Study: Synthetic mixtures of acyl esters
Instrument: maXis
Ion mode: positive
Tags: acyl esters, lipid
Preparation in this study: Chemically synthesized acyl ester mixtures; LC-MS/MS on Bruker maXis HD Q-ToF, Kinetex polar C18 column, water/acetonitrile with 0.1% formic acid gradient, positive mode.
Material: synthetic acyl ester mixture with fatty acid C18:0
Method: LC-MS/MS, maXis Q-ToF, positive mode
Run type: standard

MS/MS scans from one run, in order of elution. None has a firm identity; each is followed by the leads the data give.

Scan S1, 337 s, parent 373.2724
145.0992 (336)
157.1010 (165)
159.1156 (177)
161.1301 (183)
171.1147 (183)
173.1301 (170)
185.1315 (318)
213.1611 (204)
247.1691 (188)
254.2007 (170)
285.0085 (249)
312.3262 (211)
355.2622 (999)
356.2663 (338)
Ion formula C24H37O3+; adduct and structure open.

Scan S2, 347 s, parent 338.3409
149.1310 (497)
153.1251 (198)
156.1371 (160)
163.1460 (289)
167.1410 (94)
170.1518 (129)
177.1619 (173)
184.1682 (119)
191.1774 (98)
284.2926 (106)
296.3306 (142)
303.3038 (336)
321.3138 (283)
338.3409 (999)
Ion C22H44NO+, likely [M+H]+ of C22H43NO; structure open. Estimated probability 0.88.
Assigned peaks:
149.1310: C11H17+
156.1371: C9H18NO+
163.1460: C12H19+
167.1410: C11H19O+
170.1518: C10H20NO+
177.1619: C13H21+
184.1682: C11H22NO+
284.2926: C18H38NO+
303.3038: C22H39+
321.3138: C22H41O+
338.3409: C22H44NO+ (precursor)

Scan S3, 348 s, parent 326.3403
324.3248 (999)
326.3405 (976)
Tentative composition C21H44NO+.

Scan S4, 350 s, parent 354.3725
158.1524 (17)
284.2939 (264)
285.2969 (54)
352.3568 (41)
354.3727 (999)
Tentative formulas, best first: C23H48NO+ 0.74. If right, neutral C23H47NO, [M+H]+. If C23H48NO+: main product ions: 284.2939 C18H38NO+, 158.1524 C9H20NO+. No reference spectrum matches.

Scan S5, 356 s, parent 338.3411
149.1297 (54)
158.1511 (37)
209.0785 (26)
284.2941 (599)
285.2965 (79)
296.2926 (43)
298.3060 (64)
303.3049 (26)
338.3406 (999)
Ion formula C22H44NO+; adduct and structure open.

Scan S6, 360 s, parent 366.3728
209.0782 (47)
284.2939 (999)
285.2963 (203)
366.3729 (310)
Ion C24H48NO+, likely [M+H]+ of C24H47NO; structure open. Likely class: Fatty Acyls. A better scan would help confirm this. Estimated probability 0.88.
Assigned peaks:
284.2939: C18H38NO+
366.3729: C24H48NO+ (precursor)
Chance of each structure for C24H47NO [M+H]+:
amylamine-C19:1, CCCCCCCCC=CCCCCCCCCC(=O)NCCCCC, p=0.08
none of these, p=0.92

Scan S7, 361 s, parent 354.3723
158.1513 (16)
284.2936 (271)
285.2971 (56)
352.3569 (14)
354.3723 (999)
[M+H]+ of C23H47NO; probably amylamine-C18:0, CCCCCCCCCCCCCCCCCC(=O)NCCCCC or a near isomer. A better scan would help confirm this. Estimated probability 0.75.
Assigned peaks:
284.2936: C18H38NO+
354.3723: C23H48NO+ (precursor)
Chance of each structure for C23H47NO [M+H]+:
amylamine-C18:0, CCCCCCCCCCCCCCCCCC(=O)NCCCCC, p=0.42
N-(3-methylbutyl)octadecanamide, CCCCCCCCCCCCCCCCCC(=O)NCCC(C)C, p=0.07
N-pentan-3-yloctadecanamide, CCCCCCCCCCCCCCCCCC(=O)NC(CC)CC, p=0.03
none of these, p=0.48

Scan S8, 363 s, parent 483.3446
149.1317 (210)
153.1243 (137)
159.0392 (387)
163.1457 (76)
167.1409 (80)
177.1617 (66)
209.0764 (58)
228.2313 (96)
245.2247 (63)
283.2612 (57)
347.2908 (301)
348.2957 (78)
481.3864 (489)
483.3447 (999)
Low-mass fragments fit 149.1317 C11H17+. No formula scored well. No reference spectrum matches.

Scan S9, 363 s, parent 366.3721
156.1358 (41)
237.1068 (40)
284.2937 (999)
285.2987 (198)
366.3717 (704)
Ion C24H48NO+, likely [M+H]+ of C24H47NO; structure open. Likely class: Fatty Acyls. A better scan would help confirm this. Estimated probability 0.84.
Assigned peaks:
284.2937: C18H38NO+
366.3717: C24H48NO+ (precursor)
Chance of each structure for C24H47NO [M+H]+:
amylamine-C19:1, CCCCCCCCC=CCCCCCCCCC(=O)NCCCCC, p=0.07
none of these, p=0.93

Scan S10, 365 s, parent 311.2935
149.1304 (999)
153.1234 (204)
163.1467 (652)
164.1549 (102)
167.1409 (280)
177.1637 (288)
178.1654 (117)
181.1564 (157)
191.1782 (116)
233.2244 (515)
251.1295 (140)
Ion C20H39O2+, likely [M+H]+ of C20H38O2; structure open.

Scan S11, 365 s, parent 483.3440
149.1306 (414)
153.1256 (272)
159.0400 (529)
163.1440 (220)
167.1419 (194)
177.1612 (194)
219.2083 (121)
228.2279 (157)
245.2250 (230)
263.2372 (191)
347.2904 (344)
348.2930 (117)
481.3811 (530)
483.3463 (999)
Low-mass fragments fit 167.1419 C11H19O+, 149.1306 C11H17+. No formula scored well. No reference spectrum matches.

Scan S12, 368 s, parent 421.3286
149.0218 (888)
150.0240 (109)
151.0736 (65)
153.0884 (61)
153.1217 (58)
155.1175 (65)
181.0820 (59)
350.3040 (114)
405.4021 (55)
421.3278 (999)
Ion formula C24H46NaO4+; adduct and structure open. This ion alone may not settle the call.

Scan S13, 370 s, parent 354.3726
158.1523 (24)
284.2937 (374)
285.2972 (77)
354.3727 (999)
Tentative formulas, best first: C23H48NO+ 0.81. If right, neutral C23H47NO, [M+H]+. If C23H48NO+: main product ions: 284.2937 C18H38NO+, 158.1523 C9H20NO+. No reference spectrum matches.

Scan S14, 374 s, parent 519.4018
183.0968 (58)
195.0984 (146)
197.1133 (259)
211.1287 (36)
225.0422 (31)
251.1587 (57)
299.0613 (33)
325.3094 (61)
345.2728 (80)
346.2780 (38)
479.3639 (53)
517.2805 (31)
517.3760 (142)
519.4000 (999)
Tentative composition C30H56NaO5+. This ion alone may not settle the call.

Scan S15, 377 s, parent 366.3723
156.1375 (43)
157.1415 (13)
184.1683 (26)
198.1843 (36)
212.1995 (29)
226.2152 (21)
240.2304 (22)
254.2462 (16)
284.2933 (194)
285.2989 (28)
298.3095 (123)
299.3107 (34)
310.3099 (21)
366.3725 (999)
Ion C24H48NO+, likely [M+H]+ of C24H47NO; structure open. Likely class: Fatty Acyls. Estimated probability 0.95.
Assigned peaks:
156.1375: C9H18NO+
184.1683: C11H22NO+
198.1843: C12H24NO+
212.1995: C13H26NO+
226.2152: C14H28NO+
240.2304: C15H30NO+
254.2462: C16H32NO+
284.2933: C18H38NO+
298.3095: C19H40NO+
366.3725: C24H48NO+ (precursor)

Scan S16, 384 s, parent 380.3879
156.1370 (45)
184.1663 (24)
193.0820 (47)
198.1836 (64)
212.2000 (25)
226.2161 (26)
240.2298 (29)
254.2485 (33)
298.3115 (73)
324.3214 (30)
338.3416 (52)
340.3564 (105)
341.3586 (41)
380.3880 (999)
[M+H]+ of C25H49NO; probably amylamine-C20:1, CCCCCCCCC=CCCCCCCCCCC(=O)NCCCCC or a near isomer.

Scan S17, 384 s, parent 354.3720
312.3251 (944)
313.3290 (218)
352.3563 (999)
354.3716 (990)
Ion C23H48NO+, likely [M+H]+ of C23H47NO; structure open.

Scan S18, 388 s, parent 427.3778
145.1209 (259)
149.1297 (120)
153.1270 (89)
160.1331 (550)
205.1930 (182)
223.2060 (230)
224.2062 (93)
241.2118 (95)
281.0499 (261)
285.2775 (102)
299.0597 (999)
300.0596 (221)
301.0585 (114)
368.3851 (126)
Low-mass fragments fit 153.1270 C10H17O+. No formula scored well. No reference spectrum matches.

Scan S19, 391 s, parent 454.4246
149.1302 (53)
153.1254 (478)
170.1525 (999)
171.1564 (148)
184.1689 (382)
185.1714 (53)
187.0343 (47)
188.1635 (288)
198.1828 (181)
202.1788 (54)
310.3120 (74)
Tentative composition C28H56NO3+. A better scan would help confirm this. Estimated probability 0.68.
Assigned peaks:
153.1254: C10H17O+
170.1525: C10H20NO+
184.1689: C11H22NO+
188.1635: C10H22NO2+
202.1788: C11H24NO2+
Chance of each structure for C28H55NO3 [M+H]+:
12-(hexadecanoylamino)dodecanoic acid, CCCCCCCCCCCCCCCC(=O)NCCCCCCCCCCCC(=O)O, p=0.10
none of these, p=0.90

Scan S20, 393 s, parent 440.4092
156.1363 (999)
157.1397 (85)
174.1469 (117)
[M+H]+ of C27H53NO3; a weak lead is 9-(octadecylamino)-9-oxononanoic acid, CCCCCCCCCCCCCCCCCCNC(=O)CCCCCCCC(=O)O or something close to it. A better scan would help confirm this. Estimated probability 0.51.
Assigned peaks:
156.1363: C9H18NO+
174.1469: C9H20NO2+

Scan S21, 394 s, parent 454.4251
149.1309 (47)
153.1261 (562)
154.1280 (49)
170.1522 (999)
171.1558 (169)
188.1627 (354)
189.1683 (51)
Ion C28H56NO3+, likely [M+H]+ of C28H55NO3; structure open. Estimated probability 0.89.
Assigned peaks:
149.1309: C11H17+
153.1261: C10H17O+
170.1522: C10H20NO+
188.1627: C10H22NO2+

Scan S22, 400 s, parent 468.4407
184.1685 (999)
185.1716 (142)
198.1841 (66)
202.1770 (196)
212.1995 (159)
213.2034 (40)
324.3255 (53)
Ion C29H58NO3+, likely [M+H]+ of C29H57NO3; structure open. Likely class: Fatty Acyls. A better scan would help confirm this. Estimated probability 0.89.
Assigned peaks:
184.1685: C11H22NO+
198.1841: C12H24NO+
212.1995: C13H26NO+

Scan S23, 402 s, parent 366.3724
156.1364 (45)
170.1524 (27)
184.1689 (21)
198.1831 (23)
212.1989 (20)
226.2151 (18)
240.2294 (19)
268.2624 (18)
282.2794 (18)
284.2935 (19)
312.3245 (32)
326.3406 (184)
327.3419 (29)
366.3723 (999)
[M+H]+ of C24H47NO; a weak lead is N-pentylnonadec-9-enamide, CCCCCCCCCC=CCCCCCCCC(=O)NCCCCC or something close to it. Likely class: Fatty Acyls. Estimated probability 0.51.
Assigned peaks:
156.1364: C9H18NO+
170.1524: C10H20NO+
184.1689: C11H22NO+
198.1831: C12H24NO+
212.1989: C13H26NO+
226.2151: C14H28NO+
240.2294: C15H30NO+
268.2624: C17H34NO+
284.2935: C18H38NO+
312.3245: C20H42NO+
326.3406: C21H44NO+
366.3723: C24H48NO+ (precursor)

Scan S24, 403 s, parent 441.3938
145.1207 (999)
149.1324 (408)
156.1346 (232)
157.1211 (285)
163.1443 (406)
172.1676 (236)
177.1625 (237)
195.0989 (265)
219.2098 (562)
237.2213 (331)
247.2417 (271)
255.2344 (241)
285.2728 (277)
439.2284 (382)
Ion C27H53O4+, likely [M+H]+ of C27H52O4; structure open.

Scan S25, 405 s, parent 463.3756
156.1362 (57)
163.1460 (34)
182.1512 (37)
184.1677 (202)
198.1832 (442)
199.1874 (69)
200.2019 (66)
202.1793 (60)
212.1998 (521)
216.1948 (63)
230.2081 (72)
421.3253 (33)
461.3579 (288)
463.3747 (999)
Ion formula C27H52NaO4+; adduct and structure open. This ion alone may not settle the call.

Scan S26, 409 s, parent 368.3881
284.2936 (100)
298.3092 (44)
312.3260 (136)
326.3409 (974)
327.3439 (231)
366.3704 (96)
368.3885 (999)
Tentative formulas, best first: C24H50NO+ 0.82. If right, neutral C24H49NO, [M+H]+. If C24H50NO+: peaks explained: 326.3409 C21H44NO+, 298.3092 C19H40NO+, 284.2936 C18H38NO+. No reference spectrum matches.

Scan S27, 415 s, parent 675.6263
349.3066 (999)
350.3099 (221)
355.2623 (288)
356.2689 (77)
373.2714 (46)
Tentative composition C42H84NaO4+. Estimated probability 0.78.

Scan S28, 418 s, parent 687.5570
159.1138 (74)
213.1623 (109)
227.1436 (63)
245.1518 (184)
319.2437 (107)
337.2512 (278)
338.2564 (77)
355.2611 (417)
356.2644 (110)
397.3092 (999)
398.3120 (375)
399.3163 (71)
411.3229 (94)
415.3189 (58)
Ion formula C43H75O6+; adduct and structure open.

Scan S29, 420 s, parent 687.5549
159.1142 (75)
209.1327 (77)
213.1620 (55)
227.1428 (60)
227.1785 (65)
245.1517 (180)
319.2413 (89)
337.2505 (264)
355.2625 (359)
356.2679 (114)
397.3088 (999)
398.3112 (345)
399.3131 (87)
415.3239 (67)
Ion C43H75O6+, likely [M+H]+ of C43H74O6; structure open. Likely class: Steroids and steroid derivatives. Estimated probability 0.98.
Assigned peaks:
213.1620: C16H21+
227.1785: C17H23+
245.1517: C16H21O2+
337.2505: C24H33O+
397.3088: C27H41O2+
Chance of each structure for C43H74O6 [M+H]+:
CCCCCCCCCC=CCCCCCCCC(=O)OC1CCC2(C)C(C1)CC(O)C1C2CC(O)C2(C)C(C(C)CCC(=O)O)CCC12 (in silico), p=0.08
CCCCCCC=CCCCCCCCC(=O)OC1CCC2(C)C(C1)CC(O)C1C2CC(O)C2(C)C(C(C)CCC(=O)OC(C)C)CCC12 (in silico), p=0.05
none of these, p=0.87
